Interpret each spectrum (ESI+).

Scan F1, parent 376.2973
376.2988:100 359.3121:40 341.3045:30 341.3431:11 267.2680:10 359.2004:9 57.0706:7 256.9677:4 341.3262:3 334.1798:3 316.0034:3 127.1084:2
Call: Composition C22H43KNO+; not identified further. This ion alone may not settle the call. Observed at 4.6 min.

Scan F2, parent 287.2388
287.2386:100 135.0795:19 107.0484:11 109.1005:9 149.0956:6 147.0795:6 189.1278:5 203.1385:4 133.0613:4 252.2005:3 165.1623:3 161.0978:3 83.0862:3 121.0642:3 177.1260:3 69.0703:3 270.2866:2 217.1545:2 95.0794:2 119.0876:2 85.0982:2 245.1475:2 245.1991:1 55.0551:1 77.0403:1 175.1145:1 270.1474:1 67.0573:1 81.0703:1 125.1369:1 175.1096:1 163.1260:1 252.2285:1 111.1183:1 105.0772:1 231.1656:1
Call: Ion C20H31O+, likely [M+H]+ of C20H30O; structure open. Observed at 4.6 min.
Fragment ions: m/z 287.2386 precursor; m/z 189.1278 C13H17O+ (loss of C7H14); m/z 177.1260 C12H17O+; m/z 149.0956 C10H13O+; m/z 147.0795 C10H11O+; m/z 135.0795 C9H11O+; m/z 121.0642 C8H9O+; m/z 109.1005 C8H13+; m/z 107.0484 C7H7O+; m/z 83.0862 C6H11+; m/z 81.0703 C6H9+; m/z 69.0703 C5H9+; m/z 55.0551 C4H7+

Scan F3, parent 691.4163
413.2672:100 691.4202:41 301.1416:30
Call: Ion formula probably C40H60NaO8+. A better scan would help confirm this. Observed at 4.3 min.

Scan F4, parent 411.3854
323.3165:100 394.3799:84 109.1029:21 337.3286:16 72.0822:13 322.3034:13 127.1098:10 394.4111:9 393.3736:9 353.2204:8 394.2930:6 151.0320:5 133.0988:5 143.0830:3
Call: Ion formula probably C26H51O3+. A better scan would help confirm this. Observed at 4.6 min.

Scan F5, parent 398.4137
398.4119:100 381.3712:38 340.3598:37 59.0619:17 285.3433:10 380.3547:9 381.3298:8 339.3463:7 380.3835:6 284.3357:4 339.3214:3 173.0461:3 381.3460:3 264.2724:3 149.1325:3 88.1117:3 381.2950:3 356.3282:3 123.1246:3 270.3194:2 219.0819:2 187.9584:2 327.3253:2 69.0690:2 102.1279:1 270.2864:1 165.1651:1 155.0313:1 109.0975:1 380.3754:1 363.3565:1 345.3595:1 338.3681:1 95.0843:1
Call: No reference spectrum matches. Formula: undetermined. Fragments with one fitting formula: 149.1325 C11H17+, 88.1117 C5H14N+. Observed at 4.4 min.

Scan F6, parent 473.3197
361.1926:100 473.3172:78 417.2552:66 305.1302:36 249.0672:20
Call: Ion formula probably C29H46O3P+. Likely class: Benzene and substituted derivatives. Observed at 4.6 min.
Fragment ions: m/z 473.3172 precursor; m/z 417.2552 C25H38O3P+ (loss of C4H8); m/z 361.1926 C21H30O3P+; m/z 305.1302 C17H22O3P+; m/z 249.0672 C13H14O3P+
Chance of each structure for C29H45O3P [M+H]+: CC(C)(C)c1ccc(OP(C)(=O)Oc2ccc(C(C)(C)C)cc2C(C)(C)C)c(C(C)(C)C)c1 0.30; bis(2,4-ditert-butylphenyl) methyl phosphite, COP(Oc1ccc(C(C)(C)C)cc1C(C)(C)C)Oc1ccc(C(C)(C)C)cc1C(C)(C)C 0.11; Cc1cc(C(C)(C)C)c(OP(O)Oc2ccc(C(C)(C)C)cc2C(C)(C)C)c(C(C)(C)C)c1 0.04; Cc1cc(C(C)(C)C)cc(C(C)(C)C)c1OP(O)Oc1ccc(C(C)(C)C)cc1C(C)(C)C 0.03; not listed 0.52

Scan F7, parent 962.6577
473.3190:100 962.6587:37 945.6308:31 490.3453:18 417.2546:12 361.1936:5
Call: Ion formula probably C58H94NO6P2+. Likely class: Benzene and substituted derivatives. This ion alone may not settle the call. Observed at 4.6 min.
Fragment ions: m/z 962.6587 precursor; m/z 945.6308 C58H91O6P2+ (loss of NH3)

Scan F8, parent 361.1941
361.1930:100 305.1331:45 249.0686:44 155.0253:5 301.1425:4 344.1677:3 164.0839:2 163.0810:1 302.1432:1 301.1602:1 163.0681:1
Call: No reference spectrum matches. Candidate ion formulas, none certain: C20H29N2O2S+ (68% of fragment height); C16H35NaO3PS+ (69% of fragment height). Observed at 4.7 min.

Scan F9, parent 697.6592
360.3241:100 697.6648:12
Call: Ion formula probably C44H86N2NaO2+. A better scan would help confirm this. Observed at 4.5 min.

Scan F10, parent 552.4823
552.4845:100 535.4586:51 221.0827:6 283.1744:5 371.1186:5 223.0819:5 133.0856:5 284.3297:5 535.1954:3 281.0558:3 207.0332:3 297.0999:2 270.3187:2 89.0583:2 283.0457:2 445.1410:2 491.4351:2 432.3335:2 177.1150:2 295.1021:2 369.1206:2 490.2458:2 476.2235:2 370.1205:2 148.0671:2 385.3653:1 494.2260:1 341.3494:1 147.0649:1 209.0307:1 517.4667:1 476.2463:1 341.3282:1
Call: Ion C30H66NO7+, likely [M+NH4]+ of C30H62O7; structure open. A better scan would help confirm this. Observed at 4.5 min.
Fragment ions: m/z 552.4845 precursor; m/z 535.4586 C30H63O7+ (loss of NH3); m/z 284.3297 C19H42N+; m/z 283.1744 C12H27O7+
Chance of each structure for C30H62O7 [M+NH4]+: CCCCCCCCCCCCCCCCCCOCCOCCOCCOCCOCCOCCO 0.39; not listed 0.61

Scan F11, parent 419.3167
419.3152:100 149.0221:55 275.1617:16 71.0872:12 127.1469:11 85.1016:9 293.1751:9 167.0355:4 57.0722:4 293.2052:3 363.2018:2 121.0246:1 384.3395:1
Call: Ion C26H43O4+, likely [M+H]+ of C26H42O4; structure open. A better scan would help confirm this. Observed at 4.7 min.
Fragment ions: m/z 419.3152 precursor; m/z 293.1751 C17H25O4+; m/z 149.0221 C8H5O3+; m/z 127.1469 C9H19+; m/z 85.1016 C6H13+

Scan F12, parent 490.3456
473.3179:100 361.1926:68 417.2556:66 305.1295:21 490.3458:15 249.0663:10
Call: Ion formula probably C29H49NO3P+. Likely class: Benzene and substituted derivatives. Observed at 4.6 min.
Fragment ions: m/z 490.3458 precursor; m/z 473.3179 C29H46O3P+ (loss of NH3); m/z 417.2556 C25H38O3P+ (loss of C4H11N); m/z 361.1926 C21H30O3P+; m/z 305.1295 C17H22O3P+; m/z 249.0663 C13H14O3P+
Chance of each structure for C29H45O3P [M+NH4]+: bis(2,4-ditert-butylphenyl) methyl phosphite, COP(Oc1ccc(C(C)(C)C)cc1C(C)(C)C)Oc1ccc(C(C)(C)C)cc1C(C)(C)C 0.30; CC(C)(C)c1ccc(OP(C)(=O)Oc2ccc(C(C)(C)C)cc2C(C)(C)C)c(C(C)(C)C)c1 0.11; not listed 0.59

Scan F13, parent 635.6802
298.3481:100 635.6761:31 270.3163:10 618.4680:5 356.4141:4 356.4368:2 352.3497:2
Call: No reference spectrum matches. Candidate ion formulas, none certain: C42H87N2O+ (53% of fragment height). Observed at 4.5 min.

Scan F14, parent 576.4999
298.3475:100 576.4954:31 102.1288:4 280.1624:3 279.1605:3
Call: Ion formula probably C36H66NO4+. A better scan would help confirm this. Observed at 4.5 min.
Fragment ions: m/z 576.4954 precursor; m/z 298.3475 C20H44N+

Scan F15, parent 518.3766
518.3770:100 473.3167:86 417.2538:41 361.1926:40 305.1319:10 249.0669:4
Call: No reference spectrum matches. Candidate ion formulas, none certain: C31H53NO3P+ (97% of fragment height). Mass differences fit C2H7N to 473.3167. Observed at 4.6 min.

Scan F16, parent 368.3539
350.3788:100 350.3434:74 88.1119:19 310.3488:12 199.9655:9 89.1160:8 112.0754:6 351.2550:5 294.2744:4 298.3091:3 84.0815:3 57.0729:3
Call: Ion C23H46NO2+, likely [M+H]+ of C23H45NO2; structure open. Observed at 4.4 min.
Fragment ions: m/z 350.3434 C23H44NO+ (loss of H2O); m/z 310.3488 C21H44N+ (loss of C2H2O2); m/z 112.0754 C6H10NO+; m/z 88.1119 C5H14N+
Chance of each structure for C23H45NO2 [M+H]+: CCCCCCC(O)CCCCCCCCCCC(=O)N1CCCCC1 (in silico) 0.06; CCCCCCCCCCCCCCCC(O)CC(=O)N1CCCCC1 (in silico) 0.03; not listed 0.91

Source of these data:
Sample origin: Mus musculus
Study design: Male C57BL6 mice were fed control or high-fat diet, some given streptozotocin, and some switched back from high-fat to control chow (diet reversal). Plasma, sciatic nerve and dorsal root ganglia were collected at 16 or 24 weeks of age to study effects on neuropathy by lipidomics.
Treatment: high-fat diet
Material: dorsal root ganglia
Time: 16 weeks of age
Strain: C57BL/6
Project: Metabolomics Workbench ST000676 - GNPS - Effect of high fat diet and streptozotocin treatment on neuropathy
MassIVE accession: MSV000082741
